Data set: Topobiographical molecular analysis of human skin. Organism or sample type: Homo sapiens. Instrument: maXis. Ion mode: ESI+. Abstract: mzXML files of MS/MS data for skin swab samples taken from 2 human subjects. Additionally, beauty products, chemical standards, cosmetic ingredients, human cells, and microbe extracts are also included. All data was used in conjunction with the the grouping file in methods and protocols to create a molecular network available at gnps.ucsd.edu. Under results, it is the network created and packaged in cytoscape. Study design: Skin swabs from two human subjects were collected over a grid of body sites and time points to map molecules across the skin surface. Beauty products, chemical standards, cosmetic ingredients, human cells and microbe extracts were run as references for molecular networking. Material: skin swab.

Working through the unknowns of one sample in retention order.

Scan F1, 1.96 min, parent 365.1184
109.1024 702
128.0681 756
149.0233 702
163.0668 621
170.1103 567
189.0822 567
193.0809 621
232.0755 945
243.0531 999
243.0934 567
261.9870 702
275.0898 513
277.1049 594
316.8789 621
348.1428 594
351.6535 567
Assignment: Ion formula probably C16H22NaO8+. Another ion of the same compound would help confirm this.

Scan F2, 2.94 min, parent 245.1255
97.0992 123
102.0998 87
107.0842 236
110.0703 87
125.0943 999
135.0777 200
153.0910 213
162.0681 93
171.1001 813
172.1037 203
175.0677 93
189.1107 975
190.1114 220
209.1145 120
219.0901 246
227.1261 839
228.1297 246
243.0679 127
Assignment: Ion formula probably C14H17N2O2+. This scan alone may not settle the call.

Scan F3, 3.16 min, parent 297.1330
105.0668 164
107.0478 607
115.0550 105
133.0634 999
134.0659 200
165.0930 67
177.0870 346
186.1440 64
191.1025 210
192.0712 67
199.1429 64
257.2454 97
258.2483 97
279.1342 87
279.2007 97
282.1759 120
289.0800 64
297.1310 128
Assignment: Ion formula probably C15H21O6+.
Peak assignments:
  107.0478 C7H7O+
  115.0550 C9H7+
  133.0634 C9H9O+
  297.1310 C15H21O6+ (precursor)

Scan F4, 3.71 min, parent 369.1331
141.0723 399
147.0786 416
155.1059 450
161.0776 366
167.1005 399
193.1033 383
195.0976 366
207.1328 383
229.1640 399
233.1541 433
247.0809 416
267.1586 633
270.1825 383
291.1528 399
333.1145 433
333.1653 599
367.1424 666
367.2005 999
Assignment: Ion formula probably C21H21O6+. Another ion of the same compound would help confirm this.

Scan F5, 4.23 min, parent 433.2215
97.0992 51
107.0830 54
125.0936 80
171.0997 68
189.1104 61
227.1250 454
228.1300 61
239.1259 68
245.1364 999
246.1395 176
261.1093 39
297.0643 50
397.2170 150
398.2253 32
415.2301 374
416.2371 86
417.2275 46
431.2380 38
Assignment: Ion formula probably C24H33O7+. This spectrum alone may not be enough to confirm it.
Peak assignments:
  97.0992 C7H13+
  125.0936 C8H13O+
  171.0997 C9H15O3+
  189.1104 C9H17O4+
  227.1250 C12H19O4+
  239.1259 C13H19O4+
  245.1364 C12H21O5+

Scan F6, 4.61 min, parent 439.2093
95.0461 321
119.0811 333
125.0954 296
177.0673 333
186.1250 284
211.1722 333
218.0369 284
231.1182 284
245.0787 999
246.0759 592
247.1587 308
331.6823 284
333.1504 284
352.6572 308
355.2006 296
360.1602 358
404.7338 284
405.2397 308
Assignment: Ion formula probably C24H32NaO6+.

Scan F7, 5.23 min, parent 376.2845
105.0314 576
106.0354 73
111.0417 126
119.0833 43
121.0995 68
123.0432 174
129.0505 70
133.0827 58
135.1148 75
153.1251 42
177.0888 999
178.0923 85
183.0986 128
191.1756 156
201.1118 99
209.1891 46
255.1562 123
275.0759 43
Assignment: Ion formula probably C23H38NO3+. This spectrum alone may not be enough to confirm it.
Peak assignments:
  105.0314 C7H5O+
  111.0417 C6H7O2+
  119.0833 C9H11+
  121.0995 C9H13+
  123.0432 C7H7O2+
  135.1148 C10H15+
  153.1251 C10H17O+
  177.0888 C11H13O2+
  183.0986 C10H15O3+
  209.1891 C14H25O+

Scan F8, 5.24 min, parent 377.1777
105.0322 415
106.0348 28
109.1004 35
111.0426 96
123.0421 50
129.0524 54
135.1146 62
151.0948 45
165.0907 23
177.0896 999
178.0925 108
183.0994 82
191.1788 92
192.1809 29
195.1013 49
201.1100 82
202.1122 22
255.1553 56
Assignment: Tentatively Triethylene glycol dibenzoate, O=C(OCCOCCOCCOC(=O)c1ccccc1)c1ccccc1 (C20H22O6, [M+NH4]+). What was isolated is the M+1 isotope of that ion.

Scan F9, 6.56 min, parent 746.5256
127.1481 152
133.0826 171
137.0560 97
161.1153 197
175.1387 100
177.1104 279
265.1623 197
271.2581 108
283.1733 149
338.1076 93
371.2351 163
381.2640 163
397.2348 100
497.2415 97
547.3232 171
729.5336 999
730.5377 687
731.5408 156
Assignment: Ion formula probably C36H76NO14+. This spectrum alone may not be enough to confirm it.

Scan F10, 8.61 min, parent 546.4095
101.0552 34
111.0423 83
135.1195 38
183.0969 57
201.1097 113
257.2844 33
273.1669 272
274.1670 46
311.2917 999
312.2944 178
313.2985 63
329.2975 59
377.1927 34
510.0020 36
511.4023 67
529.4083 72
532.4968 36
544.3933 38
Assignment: Ion formula probably C28H61KNO6+. Another ion of the same compound would help confirm this.

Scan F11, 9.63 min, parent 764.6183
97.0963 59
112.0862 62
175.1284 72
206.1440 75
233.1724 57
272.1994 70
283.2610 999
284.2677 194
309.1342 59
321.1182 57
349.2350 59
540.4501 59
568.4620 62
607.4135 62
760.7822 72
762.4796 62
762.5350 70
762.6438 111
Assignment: A weak lead: PA 39:0, C42H83O8P, [M+NH4]+.
Peak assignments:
  233.1724 C12H25O4+
  272.1994 C18H26NO+
  283.2610 C18H35O2+
  349.2350 C21H33O4+
  568.4620 C30H67NO6P+
